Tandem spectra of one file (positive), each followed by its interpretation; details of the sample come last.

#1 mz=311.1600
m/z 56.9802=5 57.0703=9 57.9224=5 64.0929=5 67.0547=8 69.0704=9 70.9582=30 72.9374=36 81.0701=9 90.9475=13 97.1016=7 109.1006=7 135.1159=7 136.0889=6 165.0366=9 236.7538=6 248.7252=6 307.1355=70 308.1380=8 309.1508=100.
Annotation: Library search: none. Formula: undetermined. Small ions: 109.1006 C8H13+, 97.1016 C7H13+, 81.0701 C6H9+, 69.0704 C5H9+, 67.0547 C5H7+, 57.0703 C4H9+. Eluted at 494 s.

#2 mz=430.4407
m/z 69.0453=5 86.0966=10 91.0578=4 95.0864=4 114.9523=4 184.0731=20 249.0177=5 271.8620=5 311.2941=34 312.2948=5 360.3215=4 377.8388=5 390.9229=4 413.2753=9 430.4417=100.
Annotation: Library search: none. Formula: undetermined. Small ions: 86.0966 C5H12N+, 69.0453 C3H5N2+. Eluted at 455 s.

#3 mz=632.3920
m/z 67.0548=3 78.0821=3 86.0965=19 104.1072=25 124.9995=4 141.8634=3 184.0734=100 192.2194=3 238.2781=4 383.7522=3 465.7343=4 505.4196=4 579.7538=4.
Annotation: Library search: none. Tentative formulas, best first: C32H59NO9P+ (58% of fragment height). Small ions: 104.1072 C5H14NO+, 86.0965 C5H12N+. Eluted at 411 s.

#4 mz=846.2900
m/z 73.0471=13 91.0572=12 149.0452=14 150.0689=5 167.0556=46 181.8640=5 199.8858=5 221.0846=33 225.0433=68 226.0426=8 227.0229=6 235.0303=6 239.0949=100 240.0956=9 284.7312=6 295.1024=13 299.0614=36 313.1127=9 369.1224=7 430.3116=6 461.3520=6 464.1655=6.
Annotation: Reads as siloxane background ion. Eluted at 699 s.

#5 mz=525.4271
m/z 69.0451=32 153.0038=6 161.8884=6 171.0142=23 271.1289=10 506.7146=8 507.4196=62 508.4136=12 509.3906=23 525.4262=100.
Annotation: Best ion formula, uncertain: C33H58NaO3+. This ion alone may not settle the call. Eluted at 528 s.

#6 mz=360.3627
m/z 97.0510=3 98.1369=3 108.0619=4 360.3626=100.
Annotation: Best ion formula, uncertain: C25H46N+. Eluted at 508 s.

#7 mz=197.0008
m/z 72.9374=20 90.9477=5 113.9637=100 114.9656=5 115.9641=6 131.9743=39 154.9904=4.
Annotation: Reads as inorganic or metal-containing ion. Eluted at 509 s.

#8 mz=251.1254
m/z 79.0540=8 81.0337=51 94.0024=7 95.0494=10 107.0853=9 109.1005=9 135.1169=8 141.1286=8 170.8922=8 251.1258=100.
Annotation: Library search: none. Tentative formulas, best first: C12H20NaO4+ (72% of fragment height); C12H18F3O2+ (72% of fragment height). Small ions: 135.1169 C10H15+, 107.0853 C8H11+, 95.0494 C6H7O+, 81.0337 C5H5O+, 79.0540 C6H7+. Eluted at 552 s.

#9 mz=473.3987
m/z 57.0704=12 [C4H9+] 69.0701=6 [C5H9+] 84.8898=3 97.1011=7 [C7H13+] 147.0800=5 [C10H11O+] 165.0912=46 [C10H13O2+] 207.1016=100 [C12H15O3+] 291.0829=3 300.1584=4 308.3084=3 380.6552=4.
Annotation: Tentatively alpha-TOCHOPHERYL ACETATE, CC(=O)Oc1c(C)c(C)c2c(c1C)CCC(C)(CCCC(C)CCCC(C)CCCC(C)C)O2 or a related isomer (C31H52O3, [M+H]+). Likely class: Prenol lipids. Eluted at 612 s.
Candidates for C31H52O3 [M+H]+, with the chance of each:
- 0.68 alpha-TOCHOPHERYL ACETATE, CC(=O)Oc1c(C)c(C)c2c(c1C)CCC(C)(CCCC(C)CCCC(C)CCCC(C)C)O2
- 0.32 something else

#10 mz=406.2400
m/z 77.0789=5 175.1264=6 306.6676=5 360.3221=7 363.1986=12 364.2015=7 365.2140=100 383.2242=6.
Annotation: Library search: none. Tentative formulas, best first: C23H36NO3S+ (48% of fragment height). Eluted at 534 s.

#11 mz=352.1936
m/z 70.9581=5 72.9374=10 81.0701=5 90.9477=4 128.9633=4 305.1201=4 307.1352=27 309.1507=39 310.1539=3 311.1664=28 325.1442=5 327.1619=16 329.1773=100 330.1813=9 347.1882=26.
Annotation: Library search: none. Formula: undetermined. Precursor loses C2H7N to 307.1352. Small ions: 81.0701 C6H9+. Eluted at 492 s.

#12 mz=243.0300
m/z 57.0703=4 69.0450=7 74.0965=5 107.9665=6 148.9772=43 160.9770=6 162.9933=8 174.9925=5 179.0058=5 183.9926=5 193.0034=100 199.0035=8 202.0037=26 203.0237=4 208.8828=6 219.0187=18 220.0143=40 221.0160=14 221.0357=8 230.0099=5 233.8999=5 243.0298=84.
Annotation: Likely iron adduct ion: FeC7H13N3O3+. Eluted at 708 s.

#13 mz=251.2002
m/z 57.0704=14 [C4H9+] 67.0547=13 [C5H7+] 69.0447=16 81.0337=100 [C5H5O+] 81.0701=16 [C6H9+] 95.0496=16 [C6H7O+] 95.0857=17 [C7H11+] 109.1017=14 [C8H13+] 115.9108=11 187.9776=14 205.9875=15 251.2026=69 [C16H27O2+ precursor].
Annotation: Likely formula C16H26O2 ([M+H]+, ion C16H27O2+). Eluted at 534 s.

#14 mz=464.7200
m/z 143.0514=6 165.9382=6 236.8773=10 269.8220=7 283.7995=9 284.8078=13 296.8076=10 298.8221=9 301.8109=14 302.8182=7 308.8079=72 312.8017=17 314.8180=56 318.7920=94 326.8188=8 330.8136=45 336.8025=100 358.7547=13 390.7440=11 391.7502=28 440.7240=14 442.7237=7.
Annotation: Reads as inorganic or metal-containing ion. Eluted at 712 s.

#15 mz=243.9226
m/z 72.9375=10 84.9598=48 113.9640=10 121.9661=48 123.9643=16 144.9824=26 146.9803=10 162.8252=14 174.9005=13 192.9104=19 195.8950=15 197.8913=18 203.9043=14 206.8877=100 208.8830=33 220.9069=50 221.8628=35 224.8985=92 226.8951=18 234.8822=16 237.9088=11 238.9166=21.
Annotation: Reads as inorganic or metal-containing ion. Eluted at 719 s.

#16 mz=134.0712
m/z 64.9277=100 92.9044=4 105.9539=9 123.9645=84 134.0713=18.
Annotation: The ion is C7H8N3+. Some main peaks are unassigned, so the spectrum may be mixed. Eluted at 561 s.

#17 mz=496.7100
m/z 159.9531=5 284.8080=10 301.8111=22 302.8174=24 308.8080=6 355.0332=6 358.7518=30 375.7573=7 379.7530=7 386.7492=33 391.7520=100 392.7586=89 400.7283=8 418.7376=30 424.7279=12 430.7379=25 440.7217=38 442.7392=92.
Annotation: Reads as inorganic or metal-containing ion. Eluted at 711 s.

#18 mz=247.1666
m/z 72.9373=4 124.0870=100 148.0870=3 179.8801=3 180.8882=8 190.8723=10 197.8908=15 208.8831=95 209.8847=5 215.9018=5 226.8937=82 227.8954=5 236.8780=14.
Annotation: The ion is C12H19N6+. This ion alone may not settle the call. Some main peaks are unassigned, so the spectrum may be mixed. Eluted at 708 s.

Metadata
Species: Mus musculus
Acquired on: Q Exactive
Preparation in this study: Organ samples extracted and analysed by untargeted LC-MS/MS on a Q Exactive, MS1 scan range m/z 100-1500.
Sex: female
Dataset: ABX 3D Mouse Plates 22-28
MassIVE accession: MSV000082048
